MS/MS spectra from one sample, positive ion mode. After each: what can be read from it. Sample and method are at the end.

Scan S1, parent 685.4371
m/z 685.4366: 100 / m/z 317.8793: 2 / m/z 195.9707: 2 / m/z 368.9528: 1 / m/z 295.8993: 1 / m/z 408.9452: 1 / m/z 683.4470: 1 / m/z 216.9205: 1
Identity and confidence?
The ion is C42H63NaO4P+. Another ion of the same compound would help confirm this. Observed at 11.8 min.

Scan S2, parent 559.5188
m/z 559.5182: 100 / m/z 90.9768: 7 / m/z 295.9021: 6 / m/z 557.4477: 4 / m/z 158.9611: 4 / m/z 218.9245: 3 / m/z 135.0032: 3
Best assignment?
The ion is C34H68N2NaO2+. Another ion of the same compound would help confirm this. Observed at 11.9 min.

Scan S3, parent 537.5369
m/z 282.2797: 100 <C18H36NO+> / m/z 283.2831: 19 / m/z 299.3059: 17 <C18H39N2O+> / m/z 281.2947: 13 <C18H37N2+> / m/z 300.3082: 3
Identity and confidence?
Tentatively N-[2-(hexadecanoylamino)ethyl]hexadecanamide, CCCCCCCCCCCCCCCC(=O)NCCNC(=O)CCCCCCCCCCCCCCC or a related isomer (C34H68N2O2, [M+H]+). Class: Fatty Acyls. Observed at 12.0 min.
Possible structures for C34H68N2O2 [M+H]+ (probability): N-[2-(hexadecanoylamino)ethyl]hexadecanamide, CCCCCCCCCCCCCCCC(=O)NCCNC(=O)CCCCCCCCCCCCCCC 68%; none of these 32%

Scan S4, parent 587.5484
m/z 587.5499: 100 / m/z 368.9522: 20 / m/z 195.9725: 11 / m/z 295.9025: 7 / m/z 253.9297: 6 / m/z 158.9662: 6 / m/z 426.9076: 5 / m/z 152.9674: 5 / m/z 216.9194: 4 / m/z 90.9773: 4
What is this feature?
Likely inorganic or metal-containing ion. Observed at 13.1 min.

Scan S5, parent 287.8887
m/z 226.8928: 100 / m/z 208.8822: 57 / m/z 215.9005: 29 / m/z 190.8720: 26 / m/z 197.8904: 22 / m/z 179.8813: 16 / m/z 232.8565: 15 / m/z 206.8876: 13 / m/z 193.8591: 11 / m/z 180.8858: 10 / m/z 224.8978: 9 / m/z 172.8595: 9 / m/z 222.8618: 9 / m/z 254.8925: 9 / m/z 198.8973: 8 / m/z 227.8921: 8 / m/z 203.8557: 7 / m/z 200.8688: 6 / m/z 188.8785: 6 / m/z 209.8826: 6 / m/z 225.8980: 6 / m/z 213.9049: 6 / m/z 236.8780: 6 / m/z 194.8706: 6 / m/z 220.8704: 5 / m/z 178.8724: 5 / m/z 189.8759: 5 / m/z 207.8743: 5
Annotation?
Likely inorganic or metal-containing ion. Observed at 13.3 min.

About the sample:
Mass spectrometer: maXis
Study design: Coffee products (ground, whole-bean and brewed) were profiled by untargeted LC-MS/MS as part of a food metabolomics class project. The design compares solid coffee extracts with brewed liquid coffee extracts across commercial products.
Sample: method: C18 reverse phase UHPLC, maXis Impact HD, ESI positive; run type: blank
Data set: Sytem wide MS class 2018 Food group 3 coffee
Accession: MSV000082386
